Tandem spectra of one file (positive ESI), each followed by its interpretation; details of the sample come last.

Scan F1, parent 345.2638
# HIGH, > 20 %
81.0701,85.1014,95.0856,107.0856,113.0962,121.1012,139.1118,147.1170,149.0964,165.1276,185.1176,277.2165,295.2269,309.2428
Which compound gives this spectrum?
Tentatively the lipid FA 18:1;O3 methyl ester (C19H36O5, [M+H]+). Confidence 0.54. RT 10.2 min.
Peaks: 81.0701 = C6H9+ | 85.1014 = C6H13+ | 95.0856 = C7H11+ | 107.0856 = C8H11+ | 113.0962 = C7H13O+ | 121.1012 = C9H13+ | 139.1118 = C9H15O+ | 147.1170 = C11H15+ (loss of C8H22O5) | 149.0964 = C10H13O+ (loss of C9H24O4) | 165.1276 = C11H17O+ (loss of C8H20O4) | 185.1176 = C10H17O3+ (loss of C9H20O2) | 277.2165 = C18H29O2+ (loss of CH8O3) | 295.2269 = C18H31O3+ (loss of CH6O2) | 309.2428 = C19H33O3+ (loss of 2 H2O)

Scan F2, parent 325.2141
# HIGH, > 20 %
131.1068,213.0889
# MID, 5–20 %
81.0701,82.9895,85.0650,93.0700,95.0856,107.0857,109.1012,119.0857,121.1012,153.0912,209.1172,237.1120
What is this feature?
Fragments with one fitting formula: 153.0912 C9H13O2+, 131.1068 C7H15O2+, 121.1012 C9H13+, 119.0857 C9H11+, 109.1012 C8H13+, 107.0857 C8H11+, 95.0856 C7H11+, 93.0700 C7H9+, 85.0650 C5H9O+, 81.0701 C6H9+. Ranked ion formulas (unconfirmed): C15H34O5P+, score 0.10. RT 10.2 min.

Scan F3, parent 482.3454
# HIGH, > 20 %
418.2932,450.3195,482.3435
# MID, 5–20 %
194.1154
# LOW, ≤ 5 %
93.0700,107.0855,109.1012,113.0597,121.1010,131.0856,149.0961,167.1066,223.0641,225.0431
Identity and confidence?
Ion formula probably C25H49NNaO6+. This ion alone may not settle the call. Confidence 0.65. RT 10.3 min.
Peaks: 107.0855 = C8H11+ | 113.0597 = C6H9O2+ | 194.1154 = C9H17NNaO2+ | 450.3195 = C24H45NNaO5+ (loss of CH4O) | 482.3435 = precursor

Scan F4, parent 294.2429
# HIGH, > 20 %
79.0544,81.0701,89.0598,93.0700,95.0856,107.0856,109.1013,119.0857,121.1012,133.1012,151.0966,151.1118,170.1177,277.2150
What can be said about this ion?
The ion is C18H32NO2+. Confidence 0.93. RT 10.1 min.
Peaks: 79.0544 = C6H7+ | 81.0701 = C6H9+ | 93.0700 = C7H9+ | 95.0856 = C7H11+ (loss of C11H21NO2) | 107.0856 = C8H11+ (loss of C10H21NO2) | 109.1013 = C8H13+ (loss of C10H19NO2) | 119.0857 = C9H11+ (loss of C9H21NO2) | 121.1012 = C9H13+ (loss of C9H19NO2) | 133.1012 = C10H13+ (loss of C8H19NO2) | 151.1118 = C10H15O+ (loss of C8H17NO) | 170.1177 = C9H16NO2+ (loss of C9H16)

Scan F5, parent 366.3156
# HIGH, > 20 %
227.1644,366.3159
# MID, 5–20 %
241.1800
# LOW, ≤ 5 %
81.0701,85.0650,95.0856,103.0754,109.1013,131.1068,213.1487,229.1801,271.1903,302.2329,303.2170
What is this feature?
Ion formula probably C26H40N+. This scan alone may not settle the call. RT 10.2 min.

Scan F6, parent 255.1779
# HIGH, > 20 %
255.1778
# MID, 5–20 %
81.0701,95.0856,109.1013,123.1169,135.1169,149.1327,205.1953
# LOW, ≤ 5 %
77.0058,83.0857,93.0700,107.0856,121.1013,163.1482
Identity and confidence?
Ion formula probably C15H27OS+. Confidence 0.76. RT 10.1 min.
Peaks: 77.0058 = C2H5OS+ (loss of C13H22) | 81.0701 = C6H9+ (loss of C9H18OS) | 83.0857 = C6H11+ (loss of C9H16OS) | 93.0700 = C7H9+ (loss of C8H18OS) | 95.0856 = C7H11+ (loss of C8H16OS) | 107.0856 = C8H11+ (loss of C7H16OS) | 109.1013 = C8H13+ (loss of C7H14OS) | 121.1013 = C9H13+ (loss of C6H14OS) | 123.1169 = C9H15+ (loss of C6H12OS) | 135.1169 = C10H15+ (loss of C5H12OS) | 149.1327 = C11H17+ (loss of C4H10OS) | 163.1482 = C12H19+ (loss of C3H8OS) | 205.1953 = C15H25+ (loss of H2OS) | 255.1778 = precursor

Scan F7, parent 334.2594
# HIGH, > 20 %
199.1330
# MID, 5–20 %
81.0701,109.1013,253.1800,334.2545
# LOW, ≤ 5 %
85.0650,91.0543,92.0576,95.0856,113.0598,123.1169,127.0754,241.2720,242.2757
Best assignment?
C17H36NO5+; most likely C17H32O5 as [M+NH4]+. No structure assigned. Some main peaks are unassigned, so the spectrum may be mixed. RT 10.1 min.

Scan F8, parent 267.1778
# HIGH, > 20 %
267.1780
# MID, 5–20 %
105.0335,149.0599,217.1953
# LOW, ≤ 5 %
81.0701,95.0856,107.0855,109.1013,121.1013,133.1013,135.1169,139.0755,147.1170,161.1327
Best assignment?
Ion formula probably C16H27OS+. This scan alone may not settle the call. Confidence 0.81. RT 10.1 min.
Peaks: 81.0701 = C6H9+ (loss of C10H18OS) | 95.0856 = C7H11+ (loss of C9H16OS) | 105.0335 = C7H5O+ (loss of C9H22S) | 107.0855 = C8H11+ (loss of C8H16OS) | 109.1013 = C8H13+ (loss of C8H14OS) | 121.1013 = C9H13+ (loss of C7H14OS) | 133.1013 = C10H13+ (loss of C6H14OS) | 135.1169 = C10H15+ (loss of C6H12OS) | 147.1170 = C11H15+ (loss of C5H12OS) | 161.1327 = C12H17+ (loss of C4H10OS) | 217.1953 = C16H25+ (loss of H2OS) | 267.1780 = precursor

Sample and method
Source given for the study: environmental samples
Mass spectrometer: Q Exactive
Study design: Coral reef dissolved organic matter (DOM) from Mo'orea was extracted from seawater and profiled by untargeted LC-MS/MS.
Setting: coral reef, Mo'orea
Material: seawater DOM (PPL extract)
Method: Q Exactive LC-MS/MS, PPL extract
Study: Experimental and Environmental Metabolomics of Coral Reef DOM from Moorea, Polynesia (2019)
